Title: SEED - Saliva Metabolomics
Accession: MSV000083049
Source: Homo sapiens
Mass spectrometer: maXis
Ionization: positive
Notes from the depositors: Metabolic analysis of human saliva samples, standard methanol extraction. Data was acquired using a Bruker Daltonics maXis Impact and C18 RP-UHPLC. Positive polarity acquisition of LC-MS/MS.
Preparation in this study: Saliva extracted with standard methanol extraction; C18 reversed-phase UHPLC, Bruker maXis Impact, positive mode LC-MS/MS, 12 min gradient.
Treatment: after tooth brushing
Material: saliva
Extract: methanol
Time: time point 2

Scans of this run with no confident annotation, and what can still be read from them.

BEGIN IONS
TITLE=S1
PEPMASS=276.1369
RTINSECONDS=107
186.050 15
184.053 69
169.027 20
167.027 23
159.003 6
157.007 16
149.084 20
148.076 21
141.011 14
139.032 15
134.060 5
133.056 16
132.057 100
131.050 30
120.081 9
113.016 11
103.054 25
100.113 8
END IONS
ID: Probably not a sample metabolite as such: calcium adduct ion, CaC10H24N2O4+.

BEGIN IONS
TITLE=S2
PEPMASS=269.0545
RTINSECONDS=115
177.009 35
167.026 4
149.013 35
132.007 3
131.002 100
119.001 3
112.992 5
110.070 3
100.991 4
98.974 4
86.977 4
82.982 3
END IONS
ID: Reads as metal adduct ion.

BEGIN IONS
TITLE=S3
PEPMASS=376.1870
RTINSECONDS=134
293.125 4
261.120 9
237.137 6 C16H17N2+
233.129 25 C13H17N2O2+
214.128 13
213.124 100 C10H17N2O3+
155.082 5 C7H11N2O2+
137.081 9
136.075 59 C8H10NO+
128.091 4
127.086 8 C6H11N2O+
119.050 4 C8H7O+
116.071 26 C5H10NO2+
110.072 7 C5H8N3+
98.063 6
84.082 5 C5H10N+
84.046 4 C4H6NO+
70.066 28 C4H8N+
END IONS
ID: Likely Tyr-Pro-Pro, NC(Cc1ccc(O)cc1)C(=O)N1CCCC1C(=O)N1CCCC1C(=O)O or a close isomer (C19H25N3O5, [M+H]+). Likely class: Polypeptides.
Chance of each structure for C19H25N3O5 [M+H]+: 72% Tyr-Pro-Pro, NC(Cc1ccc(O)cc1)C(=O)N1CCCC1C(=O)N1CCCC1C(=O)O; 28% something else

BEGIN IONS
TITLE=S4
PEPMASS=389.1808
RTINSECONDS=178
257.091 25
246.123 10 C13H16N3O2+
229.097 15 C13H13N2O2+
228.113 9 C13H14N3O+
203.102 35 C8H15N2O4+
201.102 17 C12H13N2O+
187.086 9 C11H11N2O+
184.076 9 C12H10NO+
183.092 11 C12H11N2+
174.092 13 C11H12NO+
170.059 32 C11H8NO+
160.095 12
159.092 100 C10H11N2+
156.081 40 C11H10N+
132.081 23 C9H10N+
131.068 10
130.065 79 C9H8N+
116.071 55 C5H10NO2+
END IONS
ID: [M+H]+ of C19H24N4O5; a weak lead is NC(Cc1c[nH]c2ccccc12)C(=O)NC(CO)C(=O)N1CCCC1C(=O)O or something close to it. Likely class: Carboxylic acids and derivatives. A better scan would help confirm this.
Chance of each structure for C19H24N4O5 [M+H]+: 68% NC(Cc1c[nH]c2ccccc12)C(=O)NC(CO)C(=O)N1CCCC1C(=O)O; 32% something else

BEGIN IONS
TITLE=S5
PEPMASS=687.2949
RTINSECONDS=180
411.149 26
283.173 10
279.097 29
277.154 52
251.103 19
250.163 14
249.159 77 C14H21N2O2+
248.086 32
244.127 29
155.081 29 C7H11N2O2+
137.079 15
136.076 100 C8H10NO+
133.061 24 C4H9N2O3+
129.102 11 C6H13N2O+
127.085 20 C6H11N2O+
126.054 16 C6H8NO2+
86.097 11 C5H12N+
70.066 15 C4H8N+
END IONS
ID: Ion C32H43N6O11+, likely [M+H]+ of C32H42N6O11; structure open. A better scan would help confirm this.
Chance of each structure for C32H42N6O11 [M+H]+: 30% CC(C)CC(NC(=O)C(N)Cc1ccc(O)cc1)C(=O)NC(Cc1ccc(O)cc1)C(=O)NC(CC(=O)O)C(=O)NC(CC(N)=O)C(=O)O; 4% CCC(C)C(NC(=O)C(N)Cc1ccc(O)cc1)C(=O)NC(Cc1ccc(O)cc1)C(=O)NC(CC(=O)O)C(=O)NC(CC(N)=O)C(=O)O (in silico); 66% something else

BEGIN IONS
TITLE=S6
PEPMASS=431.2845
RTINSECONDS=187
334.080 1
318.201 1
266.111 4
241.084 1
220.138 5
219.133 24 C9H19N2O4+
214.162 6
213.159 35 C11H21N2O2+
201.124 2
186.167 13
185.164 100 C10H21N2O+
130.051 2
110.072 3
87.101 4
86.097 51 C5H12N+
84.045 2
72.082 9 C4H10N+
70.065 2
END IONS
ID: Ion C20H39N4O6+, likely [M+H]+ of C20H38N4O6; structure open. Likely class: Polypeptides.

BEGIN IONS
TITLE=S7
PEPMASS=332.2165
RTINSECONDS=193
258.012 3
256.012 1
245.186 1
215.129 2
201.122 4
174.130 8
173.128 100 C8H17N2O2+
156.102 1
149.062 2
132.102 4
128.107 10 C7H14NO+
110.073 1
87.099 3
87.056 3
86.096 49 C5H12N+
END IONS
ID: [M+H]+ of C15H29N3O5; a weak lead is Ser-Ile-Leu, CCC(C)C(NC(=O)C(N)CO)C(=O)NC(CC(C)C)C(=O)O or something close to it. Likely class: Carboxylic acids and derivatives.
Chance of each structure for C15H29N3O5 [M+H]+: 16% Ser-Ile-Ile, CCC(C)C(NC(=O)C(NC(=O)C(N)CO)C(C)CC)C(=O)O; 10% Ser-Ile-Leu, CCC(C)C(NC(=O)C(N)CO)C(=O)NC(CC(C)C)C(=O)O; 4% Ser-Leu-Leu, CC(C)CC(NC(=O)C(CC(C)C)NC(=O)C(N)CO)C(=O)O; 4% Ser-Leu-Ile, CCC(C)C(NC(=O)C(CC(C)C)NC(=O)C(N)CO)C(=O)O; 66% something else

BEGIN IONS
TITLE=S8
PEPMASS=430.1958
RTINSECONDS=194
267.133 17 C13H19N2O4+
265.116 5 C13H17N2O4+
255.065 4 C15H11O4+
249.125 4
237.122 29 C12H17N2O3+
221.129 5 C12H17N2O2+
215.138 9 C10H19N2O3+
202.085 7 C12H12NO2+
193.104 10
192.101 62 C11H14NO2+
187.144 23 C9H19N2O2+
175.086 6 C10H11N2O+
166.086 27 C9H12NO2+
137.079 11
136.076 100 C8H10NO+
120.080 15 C8H10N+
119.049 7 C8H7O+
116.070 3
END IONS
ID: Likely Tyr-Thr-Phe, CC(O)C(NC(=O)C(N)Cc1ccc(O)cc1)C(=O)NC(Cc1ccccc1)C(=O)O or a close isomer (C22H27N3O6, [M+H]+). Likely class: Carboxylic acids and derivatives.
Chance of each structure for C22H27N3O6 [M+H]+: 74% Tyr-Thr-Phe, CC(O)C(NC(=O)C(N)Cc1ccc(O)cc1)C(=O)NC(Cc1ccccc1)C(=O)O; 26% something else
